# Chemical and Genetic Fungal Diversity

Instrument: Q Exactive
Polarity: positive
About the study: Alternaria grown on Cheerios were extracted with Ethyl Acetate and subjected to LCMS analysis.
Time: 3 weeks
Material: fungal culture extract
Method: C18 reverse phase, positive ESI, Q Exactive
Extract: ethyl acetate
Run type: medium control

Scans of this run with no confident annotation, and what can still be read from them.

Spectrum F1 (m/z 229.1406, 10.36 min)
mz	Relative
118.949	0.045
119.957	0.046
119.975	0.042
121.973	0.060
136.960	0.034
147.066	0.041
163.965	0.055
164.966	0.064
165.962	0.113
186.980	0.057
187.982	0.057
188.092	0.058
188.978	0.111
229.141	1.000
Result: Ion formula probably C10H22NaO4+. This ion alone may not settle the call.

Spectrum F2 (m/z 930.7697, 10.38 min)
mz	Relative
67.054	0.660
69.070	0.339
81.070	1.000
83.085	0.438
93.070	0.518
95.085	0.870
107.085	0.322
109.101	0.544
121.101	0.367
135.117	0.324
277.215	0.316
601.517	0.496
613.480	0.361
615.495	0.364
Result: Ion C57H104NO8+, likely [M+NH4]+ of C57H100O8; structure open.
Peak formulas, by exact mass: 67.054 = C5H7+; 69.070 = C5H9+; 81.070 = C6H9+; 83.085 = C6H11+; 93.070 = C7H9+; 95.085 = C7H11+; 107.085 = C8H11+; 109.101 = C8H13+; 121.101 = C9H13+; 135.117 = C10H15+; 277.215 = C18H29O2+; 601.517 = C39H69O4+; 613.480 = C39H65O5+; 615.495 = C39H67O5+

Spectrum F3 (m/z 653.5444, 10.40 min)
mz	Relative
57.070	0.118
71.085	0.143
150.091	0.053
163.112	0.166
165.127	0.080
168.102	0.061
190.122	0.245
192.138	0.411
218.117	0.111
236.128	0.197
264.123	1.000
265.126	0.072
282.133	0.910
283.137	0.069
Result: Candidate ion formulas, none certain: C38H73N2O6+ (score 0.66, explains 88%). Assuming C38H73N2O6+: fragments: 282.133 C14H20NO5+, 264.123 C14H18NO4+, 236.128 C13H18NO3+, 218.117 C13H16NO2+, 192.138 C12H18NO+, 190.122 C12H16NO+, 168.102 C9H14NO2+, 165.127 C11H17O+, 163.112 C11H15O+, 150.091 C9H12NO+, 71.085 C5H11+, 57.070 C4H9+. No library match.

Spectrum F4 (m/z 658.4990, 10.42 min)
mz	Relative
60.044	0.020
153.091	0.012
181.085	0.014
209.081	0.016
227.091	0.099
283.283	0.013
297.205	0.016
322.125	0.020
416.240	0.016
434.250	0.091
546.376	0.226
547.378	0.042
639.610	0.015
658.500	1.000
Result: Low-mass fragments fit 153.091 C9H13O2+, 60.044 C2H6NO+. No confident formula. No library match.

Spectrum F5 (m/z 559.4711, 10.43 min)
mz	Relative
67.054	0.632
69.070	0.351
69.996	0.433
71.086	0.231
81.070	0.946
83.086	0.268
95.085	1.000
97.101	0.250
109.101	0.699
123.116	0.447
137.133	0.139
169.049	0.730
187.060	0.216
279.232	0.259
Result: Ion formula probably C36H63O4+.
Peak formulas, by exact mass: 67.054 = C5H7+; 69.070 = C5H9+; 71.086 = C5H11+; 81.070 = C6H9+; 83.086 = C6H11+; 95.085 = C7H11+; 97.101 = C7H13+; 109.101 = C8H13+; 123.116 = C9H15+; 137.133 = C10H17+; 169.049 = C8H9O4+; 279.232 = C18H31O2+

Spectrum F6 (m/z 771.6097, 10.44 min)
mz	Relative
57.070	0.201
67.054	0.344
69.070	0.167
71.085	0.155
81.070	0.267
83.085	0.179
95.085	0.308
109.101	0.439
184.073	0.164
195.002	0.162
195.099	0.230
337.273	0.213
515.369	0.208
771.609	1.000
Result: Low-mass fragments fit 109.101 C8H13+, 95.085 C7H11+, 83.085 C6H11+, 81.070 C6H9+, 71.085 C5H11+, 69.070 C5H9+, 67.054 C5H7+, 57.070 C4H9+. No confident formula. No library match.

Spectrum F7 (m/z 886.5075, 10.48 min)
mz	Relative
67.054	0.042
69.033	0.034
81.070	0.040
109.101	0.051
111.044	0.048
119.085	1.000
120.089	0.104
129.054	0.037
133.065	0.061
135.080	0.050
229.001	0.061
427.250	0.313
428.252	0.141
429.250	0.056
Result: Low-mass fragments fit 135.080 C9H11O+, 119.085 C9H11+, 109.101 C8H13+. No confident formula. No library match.

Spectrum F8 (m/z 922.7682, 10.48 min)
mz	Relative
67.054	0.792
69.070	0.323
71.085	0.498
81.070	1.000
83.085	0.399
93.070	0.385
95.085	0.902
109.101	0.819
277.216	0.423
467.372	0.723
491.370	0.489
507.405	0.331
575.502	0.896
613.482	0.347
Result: Ion formula probably C55H104NO9+.
Peak formulas, by exact mass: 67.054 = C5H7+; 69.070 = C5H9+; 71.085 = C5H11+; 81.070 = C6H9+; 83.085 = C6H11+; 93.070 = C7H9+; 95.085 = C7H11+; 109.101 = C8H13+; 277.216 = C18H29O2+; 467.372 = C28H51O5+; 507.405 = C31H55O5+; 575.502 = C37H67O4+

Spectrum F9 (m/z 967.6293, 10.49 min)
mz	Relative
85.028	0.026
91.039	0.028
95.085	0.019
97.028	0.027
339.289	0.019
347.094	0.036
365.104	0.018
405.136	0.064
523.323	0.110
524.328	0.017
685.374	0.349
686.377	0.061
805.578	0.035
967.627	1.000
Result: Low-mass fragments fit 97.028 C5H5O2+, 95.085 C7H11+, 91.039 C3H7O3+, 85.028 C4H5O2+. No confident formula. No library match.

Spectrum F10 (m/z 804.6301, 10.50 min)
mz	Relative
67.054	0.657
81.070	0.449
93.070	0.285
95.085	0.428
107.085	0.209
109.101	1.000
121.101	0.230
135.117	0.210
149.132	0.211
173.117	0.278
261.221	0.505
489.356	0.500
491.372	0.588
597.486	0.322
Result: Ion formula probably C48H86NO8+.
Peak formulas, by exact mass: 67.054 = C5H7+; 81.070 = C6H9+; 93.070 = C7H9+; 95.085 = C7H11+; 107.085 = C8H11+; 109.101 = C8H13+; 121.101 = C9H13+; 135.117 = C10H15+; 149.132 = C11H17+; 173.117 = C9H17O3+; 261.221 = C18H29O+; 489.356 = C30H49O5+; 491.372 = C30H51O5+; 597.486 = C39H65O4+

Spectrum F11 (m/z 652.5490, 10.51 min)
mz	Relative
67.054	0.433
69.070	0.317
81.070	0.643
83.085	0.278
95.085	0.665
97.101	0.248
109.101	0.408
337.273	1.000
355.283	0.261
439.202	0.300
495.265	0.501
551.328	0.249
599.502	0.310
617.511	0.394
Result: Ion formula probably C39H74NO6+.
Peak formulas, by exact mass: 67.054 = C5H7+; 69.070 = C5H9+; 81.070 = C6H9+; 83.085 = C6H11+; 95.085 = C7H11+; 97.101 = C7H13+; 109.101 = C8H13+; 337.273 = C21H37O3+; 355.283 = C21H39O4+; 599.502 = C39H67O4+; 617.511 = C39H69O5+

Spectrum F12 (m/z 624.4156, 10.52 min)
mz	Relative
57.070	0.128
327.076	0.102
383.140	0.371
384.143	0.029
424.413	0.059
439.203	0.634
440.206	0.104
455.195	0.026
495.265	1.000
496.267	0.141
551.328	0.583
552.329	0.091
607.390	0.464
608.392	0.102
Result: Ion formula probably C38H59NO4P+.
Peak formulas, by exact mass: 57.070 = C4H9+; 383.140 = C22H24O4P+; 439.203 = C26H32O4P+; 495.265 = C30H40O4P+; 551.328 = C34H48O4P+; 607.390 = C38H56O4P+
Chance of each structure for C38H55O4P [M+NH4]+: CC(C)(C)c1ccc(OP(=O)(Oc2ccc(C(C)(C)C)cc2C(C)(C)C)Oc2ccc(C(C)(C)C)cc2C(C)(C)C)cc1 (in silico) (17%); something else (83%)

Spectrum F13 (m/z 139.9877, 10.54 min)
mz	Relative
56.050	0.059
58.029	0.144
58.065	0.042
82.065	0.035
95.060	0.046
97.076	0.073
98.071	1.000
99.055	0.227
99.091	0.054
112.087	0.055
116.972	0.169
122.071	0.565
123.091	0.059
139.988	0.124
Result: No confident formula. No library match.

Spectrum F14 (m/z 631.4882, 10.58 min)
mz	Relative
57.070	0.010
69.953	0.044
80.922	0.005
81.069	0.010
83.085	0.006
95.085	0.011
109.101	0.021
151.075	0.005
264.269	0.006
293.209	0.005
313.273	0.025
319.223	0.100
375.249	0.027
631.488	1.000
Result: Ion formula probably C37H68NaO6+.
Peak formulas, by exact mass: 57.070 = C4H9+; 81.069 = C6H9+; 83.085 = C6H11+; 95.085 = C7H11+; 109.101 = C8H13+; 151.075 = C9H11O2+; 313.273 = C19H37O3+; 319.223 = C18H32NaO3+; 375.249 = C21H36NaO4+; 631.488 = C37H68NaO6+ precursor

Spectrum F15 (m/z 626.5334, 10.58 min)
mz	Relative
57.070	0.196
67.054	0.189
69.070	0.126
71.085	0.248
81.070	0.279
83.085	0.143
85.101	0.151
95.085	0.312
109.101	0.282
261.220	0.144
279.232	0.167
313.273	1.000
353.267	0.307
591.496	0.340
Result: Ion C37H72NO6+, likely [M+NH4]+ of C37H68O6; structure open. Class: Glycerolipids.
Peak formulas, by exact mass: 57.070 = C4H9+; 67.054 = C5H7+; 69.070 = C5H9+; 71.085 = C5H11+; 81.070 = C6H9+; 83.085 = C6H11+; 85.101 = C6H13+; 95.085 = C7H11+; 109.101 = C8H13+; 261.220 = C18H29O+; 279.232 = C18H31O2+; 313.273 = C19H37O3+; 353.267 = C21H37O4+; 591.496 = C37H67O5+

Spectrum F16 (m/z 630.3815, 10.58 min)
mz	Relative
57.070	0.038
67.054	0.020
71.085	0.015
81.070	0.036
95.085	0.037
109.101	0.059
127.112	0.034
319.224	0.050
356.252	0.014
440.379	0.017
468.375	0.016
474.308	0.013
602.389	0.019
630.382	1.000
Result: Ion C31H53N5NaO7+, likely [M+Na]+ of C31H53N5O7; structure open. A better scan would help confirm this.
Peak formulas, by exact mass: 57.070 = C4H9+; 67.054 = C5H7+; 71.085 = C5H11+; 81.070 = C6H9+; 95.085 = C7H11+; 109.101 = C8H13+; 127.112 = C8H15O+; 319.224 = C18H32NaO3+; 356.252 = C16H35N3NaO4+; 602.389 = C30H53N5NaO6+; 630.382 = C31H53N5NaO7+ precursor
Chance of each structure for C31H53N5O7 [M+Na]+: CCC(C)C1NC(=O)C2CCCN2C(=O)C(C(C)CC)OC(=O)CCNC(=O)C(C)N(C)C(=O)C(C(C)CC)N(C)C1=O (9%); CCC(C)C1N=C(O)C2CCCN2C(=O)C(CC(C)C)OC(=O)CCN=C(O)C(C)N(C)C(=O)C(C(C)CC)N(C)C1=O (7%); CCCC1OC(=O)CCNC(=O)C(C)N(C)C(=O)C(C(C)CC)N(C)C(=O)C(C(C)CC)NC(=O)C2C(C)CCN2C1=O (in silico) (3%); something else (81%)

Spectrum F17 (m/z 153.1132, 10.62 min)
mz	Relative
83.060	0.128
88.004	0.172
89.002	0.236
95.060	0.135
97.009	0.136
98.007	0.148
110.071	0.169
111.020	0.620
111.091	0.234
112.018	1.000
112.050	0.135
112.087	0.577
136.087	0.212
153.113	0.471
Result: Composition C7H13N4+; not identified further.

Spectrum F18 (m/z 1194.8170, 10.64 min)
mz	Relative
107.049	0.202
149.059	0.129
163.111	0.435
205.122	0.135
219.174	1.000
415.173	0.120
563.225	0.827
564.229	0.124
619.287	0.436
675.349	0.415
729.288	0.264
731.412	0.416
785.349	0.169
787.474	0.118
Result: Likely Antioxidant 1010, CC(C)(C)c1cc(CCC(=O)OCC(COC(=O)CCc2cc(C(C)(C)C)c(O)c(C(C)(C)C)c2)(COC(=O)CCc2cc(C(C)(C)C)c(O)c(C(C)(C)C)c2)COC(=O)CCc2cc(C(C)(C)C)c(O)c(C(C)(C)C)c2)cc(C(C)(C)C)c1O (C73H108O12, [M+NH4]+).
Peak formulas, by exact mass: 107.049 = C7H7O+ hydroxybenzyl; 149.059 = C9H9O2+; 163.111 = C11H15O+; 205.122 = C13H17O2+; 219.174 = C15H23O+; 415.173 = C23H27O7+; 675.349 = C40H51O9+; 729.288 = C41H45O12+; 731.412 = C44H59O9+; 785.349 = C45H53O12+; 787.474 = C48H67O9+
Chance of each structure for C73H108O12 [M+NH4]+: Antioxidant 1010, CC(C)(C)c1cc(CCC(=O)OCC(COC(=O)CCc2cc(C(C)(C)C)c(O)c(C(C)(C)C)c2)(COC(=O)CCc2cc(C(C)(C)C)c(O)c(C(C)(C)C)c2)COC(=O)CCc2cc(C(C)(C)C)c(O)c(C(C)(C)C)c2)cc(C(C)(C)C)c1O (84%); something else (16%)

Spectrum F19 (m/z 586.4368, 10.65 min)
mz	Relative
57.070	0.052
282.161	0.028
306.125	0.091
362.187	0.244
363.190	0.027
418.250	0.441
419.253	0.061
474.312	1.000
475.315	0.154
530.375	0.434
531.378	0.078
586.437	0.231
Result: Ion C36H61NO3P+, likely [M+H]+ of C36H60NO3P; structure open. Class: Benzene and substituted derivatives.
Peak formulas, by exact mass: 57.070 = C4H9+; 306.125 = C16H21NO3P+; 362.187 = C20H29NO3P+; 418.250 = C24H37NO3P+; 474.312 = C28H45NO3P+; 530.375 = C32H53NO3P+; 586.437 = C36H61NO3P+ precursor
Chance of each structure for C36H60NO3P [M+H]+: CCCCN(CCCC)P(=O)(Oc1ccc(C(C)(C)C)cc1C(C)(C)C)Oc1ccc(C(C)(C)C)cc1C(C)(C)C (in silico) (11%); CC(C)(C)c1cc(C(C)(C)C)c(OP(N)(=O)Oc2c(C(C)(C)C)cc(C(C)(C)C)cc2C(C)(C)C)c(C(C)(C)C)c1 (in silico) (3%); something else (86%)

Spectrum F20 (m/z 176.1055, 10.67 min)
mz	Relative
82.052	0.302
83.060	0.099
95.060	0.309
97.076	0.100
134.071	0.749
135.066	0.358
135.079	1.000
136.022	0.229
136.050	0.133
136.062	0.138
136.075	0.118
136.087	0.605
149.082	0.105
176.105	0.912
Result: Low-mass fragments fit 149.082 C7H9N4+, 136.087 C7H10N3+, 135.066 C6H7N4+, 134.071 C7H8N3+. No confident formula. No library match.

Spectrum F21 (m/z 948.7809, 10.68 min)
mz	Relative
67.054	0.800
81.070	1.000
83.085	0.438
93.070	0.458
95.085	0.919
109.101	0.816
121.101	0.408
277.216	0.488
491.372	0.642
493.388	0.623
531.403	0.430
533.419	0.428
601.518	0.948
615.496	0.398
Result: Ion formula probably C57H106NO9+. This ion alone may not settle the call.
Peak formulas, by exact mass: 67.054 = C5H7+; 81.070 = C6H9+; 83.085 = C6H11+; 93.070 = C7H9+; 95.085 = C7H11+; 109.101 = C8H13+; 121.101 = C9H13+; 277.216 = C18H29O2+; 491.372 = C30H51O5+; 493.388 = C30H53O5+; 531.403 = C33H55O5+; 533.419 = C33H57O5+; 601.518 = C39H69O4+; 615.496 = C39H67O5+

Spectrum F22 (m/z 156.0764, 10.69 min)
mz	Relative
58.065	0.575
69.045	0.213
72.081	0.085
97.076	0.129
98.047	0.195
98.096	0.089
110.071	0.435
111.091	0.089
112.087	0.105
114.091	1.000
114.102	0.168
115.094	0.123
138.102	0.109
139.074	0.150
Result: Composition C6H10N3O2+; not identified further.
Peak formulas, by exact mass: 58.065 = C3H8N+; 69.045 = C3H5N2+; 72.081 = C4H10N+; 97.076 = C5H9N2+; 110.071 = C5H8N3+; 112.087 = C5H10N3+; 139.074 = C6H9N3O+•

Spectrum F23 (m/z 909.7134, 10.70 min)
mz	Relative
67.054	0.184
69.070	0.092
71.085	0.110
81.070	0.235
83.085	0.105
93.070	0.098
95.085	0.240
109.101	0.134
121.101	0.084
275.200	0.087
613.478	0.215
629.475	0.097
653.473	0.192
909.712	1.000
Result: Ion formula probably C55H98NaO8+.
Peak formulas, by exact mass: 67.054 = C5H7+; 69.070 = C5H9+; 71.085 = C5H11+; 81.070 = C6H9+; 83.085 = C6H11+; 93.070 = C7H9+; 95.085 = C7H11+; 109.101 = C8H13+; 121.101 = C9H13+; 275.200 = C18H27O2+; 613.478 = C37H66NaO5+; 653.473 = C39H66NaO6+; 909.712 = C55H98NaO8+ precursor

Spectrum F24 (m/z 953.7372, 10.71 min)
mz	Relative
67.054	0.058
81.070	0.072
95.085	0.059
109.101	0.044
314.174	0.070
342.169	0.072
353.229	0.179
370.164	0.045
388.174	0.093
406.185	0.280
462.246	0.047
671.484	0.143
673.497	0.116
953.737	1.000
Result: Ion formula probably C57H102NaO9+.

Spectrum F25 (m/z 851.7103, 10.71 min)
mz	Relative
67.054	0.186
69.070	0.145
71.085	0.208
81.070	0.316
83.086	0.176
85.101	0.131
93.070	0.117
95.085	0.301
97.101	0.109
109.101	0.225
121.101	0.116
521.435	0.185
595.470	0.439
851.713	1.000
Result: Ion formula probably C55H95O6+.
Peak formulas, by exact mass: 67.054 = C5H7+; 69.070 = C5H9+; 71.085 = C5H11+; 81.070 = C6H9+; 83.086 = C6H11+; 85.101 = C6H13+; 93.070 = C7H9+; 95.085 = C7H11+; 97.101 = C7H13+; 109.101 = C8H13+; 121.101 = C9H13+; 521.435 = C36H57O2+; 595.470 = C39H63O4+; 851.713 = C55H95O6+ precursor

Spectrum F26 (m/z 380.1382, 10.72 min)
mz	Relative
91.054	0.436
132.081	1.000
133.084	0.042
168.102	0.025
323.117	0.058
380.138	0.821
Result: Likely Benzomalvin B, CN1C(=O)c2ccccc2-n2c(nc3ccccc3c2=O)C1=Cc1ccccc1 (C24H17N3O2, [M+H]+). Class: Pyrimidodiazepines.
Peak formulas, by exact mass: 91.054 = C7H7+ benzyl/tropylium; 132.081 = C9H10N+; 323.117 = C22H15N2O+; 380.138 = C24H18N3O2+ precursor
Chance of each structure for C24H17N3O2 [M+H]+: Benzomalvin B, CN1C(=O)c2ccccc2-n2c(nc3ccccc3c2=O)C1=Cc1ccccc1 (73%); something else (27%)

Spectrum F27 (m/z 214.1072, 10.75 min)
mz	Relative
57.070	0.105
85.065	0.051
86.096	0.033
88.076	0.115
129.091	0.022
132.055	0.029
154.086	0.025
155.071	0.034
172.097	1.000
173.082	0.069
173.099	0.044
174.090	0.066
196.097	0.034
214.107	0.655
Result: Ion C10H16NO4+, likely [M+H]+ of C10H15NO4; structure open.
Peak formulas, by exact mass: 57.070 = C4H9+; 85.065 = C5H9O+; 88.076 = C4H10NO+; 172.097 = C8H14NO3+; 214.107 = C10H16NO4+ precursor

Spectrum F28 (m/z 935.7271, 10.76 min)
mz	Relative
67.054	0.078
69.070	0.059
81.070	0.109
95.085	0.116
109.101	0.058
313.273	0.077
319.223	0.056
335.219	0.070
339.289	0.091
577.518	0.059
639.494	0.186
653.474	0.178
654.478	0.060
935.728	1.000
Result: Ion formula probably C57H100NaO8+.
Peak formulas, by exact mass: 67.054 = C5H7+; 69.070 = C5H9+; 81.070 = C6H9+; 95.085 = C7H11+; 109.101 = C8H13+; 313.273 = C19H37O3+; 319.223 = C18H32NaO3+; 335.219 = C18H32NaO4+; 339.289 = C21H39O3+; 577.518 = C37H69O4+; 639.494 = C39H68NaO5+; 653.474 = C39H66NaO6+; 935.728 = C57H100NaO8+ precursor

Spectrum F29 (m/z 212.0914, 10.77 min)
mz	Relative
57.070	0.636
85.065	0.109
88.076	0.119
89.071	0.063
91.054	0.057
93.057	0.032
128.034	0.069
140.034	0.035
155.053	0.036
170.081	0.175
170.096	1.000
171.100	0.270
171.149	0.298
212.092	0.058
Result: Composition C10H14NO4+; not identified further. Much of the strong signal is not assigned to this ion.
